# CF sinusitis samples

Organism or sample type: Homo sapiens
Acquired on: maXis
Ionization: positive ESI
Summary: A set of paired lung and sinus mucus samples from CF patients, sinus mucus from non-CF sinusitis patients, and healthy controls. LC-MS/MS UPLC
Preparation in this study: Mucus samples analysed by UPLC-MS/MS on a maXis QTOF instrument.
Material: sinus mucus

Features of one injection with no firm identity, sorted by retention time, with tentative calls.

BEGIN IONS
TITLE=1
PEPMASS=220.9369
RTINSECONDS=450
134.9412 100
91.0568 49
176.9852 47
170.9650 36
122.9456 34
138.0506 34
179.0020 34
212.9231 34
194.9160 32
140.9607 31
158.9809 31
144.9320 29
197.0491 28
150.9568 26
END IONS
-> Reads as inorganic or metal-containing ion.

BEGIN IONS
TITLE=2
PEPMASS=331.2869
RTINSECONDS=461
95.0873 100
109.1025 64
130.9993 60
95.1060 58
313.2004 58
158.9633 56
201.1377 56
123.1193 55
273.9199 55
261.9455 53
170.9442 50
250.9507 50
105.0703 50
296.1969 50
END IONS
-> Composition C19H39O4+; not identified further. A better scan would help confirm this. Much of the strong signal is not assigned to this ion.

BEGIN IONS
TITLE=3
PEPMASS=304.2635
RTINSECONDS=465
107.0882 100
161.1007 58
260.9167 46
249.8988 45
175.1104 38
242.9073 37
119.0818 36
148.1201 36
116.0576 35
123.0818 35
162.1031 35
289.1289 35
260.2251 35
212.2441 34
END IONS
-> Best ion formula, uncertain: C18H35NNaO+. This ion alone may not settle the call. Much of the strong signal is not assigned to this ion.

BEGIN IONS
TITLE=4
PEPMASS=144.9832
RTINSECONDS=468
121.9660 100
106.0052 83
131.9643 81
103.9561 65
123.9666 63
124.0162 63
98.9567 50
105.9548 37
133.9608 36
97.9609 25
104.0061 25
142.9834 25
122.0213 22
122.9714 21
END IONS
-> Reads as inorganic or metal-containing ion.

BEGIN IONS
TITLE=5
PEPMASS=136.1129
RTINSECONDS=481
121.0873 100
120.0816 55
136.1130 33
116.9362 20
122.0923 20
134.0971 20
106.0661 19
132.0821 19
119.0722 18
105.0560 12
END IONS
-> Composition C9H14N+; not identified further. A better scan would help confirm this.

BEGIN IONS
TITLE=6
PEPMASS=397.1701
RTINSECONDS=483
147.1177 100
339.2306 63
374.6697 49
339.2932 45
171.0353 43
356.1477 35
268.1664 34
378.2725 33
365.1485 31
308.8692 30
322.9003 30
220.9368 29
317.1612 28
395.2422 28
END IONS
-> No confident formula. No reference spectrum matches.

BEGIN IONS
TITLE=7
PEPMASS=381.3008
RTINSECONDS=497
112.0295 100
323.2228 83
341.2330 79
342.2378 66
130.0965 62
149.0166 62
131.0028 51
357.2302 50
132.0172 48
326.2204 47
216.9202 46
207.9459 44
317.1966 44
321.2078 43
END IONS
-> Best ion formula, uncertain: C21H42NaO4+. This ion alone may not settle the call. Much of the strong signal is not assigned to this ion.

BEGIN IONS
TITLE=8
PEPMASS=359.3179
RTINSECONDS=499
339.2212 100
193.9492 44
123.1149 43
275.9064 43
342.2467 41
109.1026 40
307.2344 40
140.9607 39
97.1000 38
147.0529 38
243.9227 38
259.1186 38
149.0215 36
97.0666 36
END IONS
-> Composition C21H43O4+; not identified further. A better scan would help confirm this. Much of the strong signal is not assigned to this ion.

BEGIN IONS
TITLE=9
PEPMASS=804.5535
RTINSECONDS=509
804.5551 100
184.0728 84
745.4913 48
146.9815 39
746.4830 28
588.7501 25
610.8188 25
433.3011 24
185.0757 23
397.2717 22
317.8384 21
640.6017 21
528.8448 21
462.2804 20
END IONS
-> Best ion formula, uncertain: C44H80NNaO8P+. This ion alone may not settle the call.

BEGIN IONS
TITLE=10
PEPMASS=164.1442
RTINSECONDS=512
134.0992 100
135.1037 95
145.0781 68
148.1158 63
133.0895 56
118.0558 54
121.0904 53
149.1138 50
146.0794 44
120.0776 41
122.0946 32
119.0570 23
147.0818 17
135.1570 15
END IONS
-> Best ion formula, uncertain: C11H18N+. Much of the strong signal is not assigned to this ion.

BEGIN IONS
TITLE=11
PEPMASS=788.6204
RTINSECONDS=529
184.0746 100 C5H15NO4P+
185.0761 19
786.5966 11
226.9530 10
786.5310 10
386.8830 9
689.2178 9
135.0066 9
186.0788 8
430.9471 8
604.5391 8
550.8218 7
103.0765 7 C5H11O2+
146.9877 7
END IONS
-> Probably PC 36:1, C44H86NO8P, as [M+H]+.

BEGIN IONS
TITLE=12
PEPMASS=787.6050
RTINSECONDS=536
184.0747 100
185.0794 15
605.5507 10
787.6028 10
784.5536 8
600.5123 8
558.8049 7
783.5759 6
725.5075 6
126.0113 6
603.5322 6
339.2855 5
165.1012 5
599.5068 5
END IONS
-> Best ion formula, uncertain: C44H85NO8P+. What was isolated is the M+1 isotope of that ion.

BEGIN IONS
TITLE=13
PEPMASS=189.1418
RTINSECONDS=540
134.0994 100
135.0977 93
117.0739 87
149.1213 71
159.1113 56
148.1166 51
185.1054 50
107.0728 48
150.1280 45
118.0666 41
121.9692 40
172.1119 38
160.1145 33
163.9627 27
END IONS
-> No confident formula. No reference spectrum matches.

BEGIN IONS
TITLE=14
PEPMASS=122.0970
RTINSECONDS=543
106.0649 100 C7H8N+
105.0682 39
103.0543 28
107.0728 23 C7H9N+•
122.0989 20
END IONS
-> Ion C8H12N+, likely [M+H]+ of C8H11N; structure open.
Possible structures for C8H11N [M+H]+ (probability): 45% N,N-Dimethylaniline, CN(C)c1ccccc1; 55% none of these

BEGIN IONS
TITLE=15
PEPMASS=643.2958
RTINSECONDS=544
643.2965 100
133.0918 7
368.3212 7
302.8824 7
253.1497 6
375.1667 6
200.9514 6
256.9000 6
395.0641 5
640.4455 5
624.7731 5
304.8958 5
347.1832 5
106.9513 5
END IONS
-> Composition C33H50NaO7P2+; not identified further. This ion alone may not settle the call.

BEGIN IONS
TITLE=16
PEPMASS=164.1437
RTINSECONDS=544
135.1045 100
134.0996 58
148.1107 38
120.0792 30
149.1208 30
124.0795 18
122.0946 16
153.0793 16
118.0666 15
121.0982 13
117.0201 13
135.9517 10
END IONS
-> Best ion formula, uncertain: C11H18N+. A better scan would help confirm this.

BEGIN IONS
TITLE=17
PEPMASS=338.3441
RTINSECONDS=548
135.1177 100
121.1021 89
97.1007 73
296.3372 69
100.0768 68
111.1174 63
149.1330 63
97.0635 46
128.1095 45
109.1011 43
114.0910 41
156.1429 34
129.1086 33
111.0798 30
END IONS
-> Probably FA 22:1 amide, C22H43NO, as [M+H]+.

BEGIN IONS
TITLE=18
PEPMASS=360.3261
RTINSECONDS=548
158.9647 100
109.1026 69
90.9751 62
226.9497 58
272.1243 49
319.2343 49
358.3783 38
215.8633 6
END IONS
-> Composition C22H43NNaO+; not identified further. This ion alone may not settle the call. Much of the strong signal is not assigned to this ion.

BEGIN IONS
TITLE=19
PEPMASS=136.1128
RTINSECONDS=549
121.0882 100 C8H11N+•
120.0818 66 C8H10N+
134.0971 24
136.1147 16
106.0632 16
107.0756 13
92.0527 11
93.0579 10 C6H7N+•
118.0536 10
122.0814 10
118.0731 9
123.0950 9
132.0812 8
105.0600 8
END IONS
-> Composition C9H14N+; not identified further. Likely class: Pyridines and derivatives. A better scan would help confirm this.

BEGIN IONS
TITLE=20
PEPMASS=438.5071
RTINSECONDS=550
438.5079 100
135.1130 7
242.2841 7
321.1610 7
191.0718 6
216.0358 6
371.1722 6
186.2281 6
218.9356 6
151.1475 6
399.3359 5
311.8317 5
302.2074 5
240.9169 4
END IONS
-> Best ion formula, uncertain: C30H64N+. A better scan would help confirm this.

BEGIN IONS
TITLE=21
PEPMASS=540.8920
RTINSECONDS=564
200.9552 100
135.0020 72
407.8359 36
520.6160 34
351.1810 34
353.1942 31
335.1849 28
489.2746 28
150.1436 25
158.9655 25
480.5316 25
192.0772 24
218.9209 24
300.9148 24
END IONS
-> Tentative formulas, best first: C11H11BrKN4O12S+, score 0.30. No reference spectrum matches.

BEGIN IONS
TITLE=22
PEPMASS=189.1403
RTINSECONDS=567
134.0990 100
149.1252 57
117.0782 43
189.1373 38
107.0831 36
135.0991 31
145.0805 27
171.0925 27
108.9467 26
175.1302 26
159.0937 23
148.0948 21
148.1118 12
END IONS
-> Composition C12H17N2+; not identified further. A better scan would help confirm this. Much of the strong signal is not assigned to this ion.

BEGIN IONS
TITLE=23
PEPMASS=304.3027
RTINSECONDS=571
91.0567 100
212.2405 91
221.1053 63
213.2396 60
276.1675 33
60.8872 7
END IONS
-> Composition C21H38N+; not identified further. A better scan would help confirm this. Much of the strong signal is not assigned to this ion.

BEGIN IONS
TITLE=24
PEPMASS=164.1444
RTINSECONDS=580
135.1044 100 C9H13N+•
134.0975 80 C9H12N+
164.1427 20 precursor
121.0872 18
136.1110 16
147.1035 16
107.0728 15 C7H9N+•
148.1131 15 C10H14N+
134.0463 14
120.0809 10 C8H10N+
123.0685 10
91.0548 9 C7H7+
149.1192 9
131.0744 9
END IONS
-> Ion C11H18N+, likely [M+H]+ of C11H17N; structure open. A better scan would help confirm this.

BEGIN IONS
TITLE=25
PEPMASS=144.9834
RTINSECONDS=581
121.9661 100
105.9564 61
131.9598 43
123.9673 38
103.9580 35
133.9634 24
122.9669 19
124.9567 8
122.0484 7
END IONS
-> Reads as inorganic or metal-containing ion.

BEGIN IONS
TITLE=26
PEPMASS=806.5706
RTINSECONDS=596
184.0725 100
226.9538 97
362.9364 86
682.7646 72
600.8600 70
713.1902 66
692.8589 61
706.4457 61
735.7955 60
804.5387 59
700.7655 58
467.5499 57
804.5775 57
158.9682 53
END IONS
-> Best ion formula, uncertain: C44H82NNaO8P+. This ion alone may not settle the call. Much of the strong signal is not assigned to this ion.

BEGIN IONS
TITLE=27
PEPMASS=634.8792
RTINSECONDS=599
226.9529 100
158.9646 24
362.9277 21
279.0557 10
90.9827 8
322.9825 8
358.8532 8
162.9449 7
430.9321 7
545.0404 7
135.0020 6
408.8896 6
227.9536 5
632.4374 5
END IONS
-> Reads as inorganic or metal-containing ion.

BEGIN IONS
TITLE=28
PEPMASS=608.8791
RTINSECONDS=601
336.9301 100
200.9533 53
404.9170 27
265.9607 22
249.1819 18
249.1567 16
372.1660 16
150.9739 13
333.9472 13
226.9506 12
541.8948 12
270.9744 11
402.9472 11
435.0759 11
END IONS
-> Reads as inorganic or metal-containing ion.

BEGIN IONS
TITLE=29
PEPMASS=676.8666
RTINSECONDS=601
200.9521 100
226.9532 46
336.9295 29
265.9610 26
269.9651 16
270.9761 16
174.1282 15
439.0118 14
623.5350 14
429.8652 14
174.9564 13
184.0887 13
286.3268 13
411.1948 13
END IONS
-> Reads as inorganic or metal-containing ion.
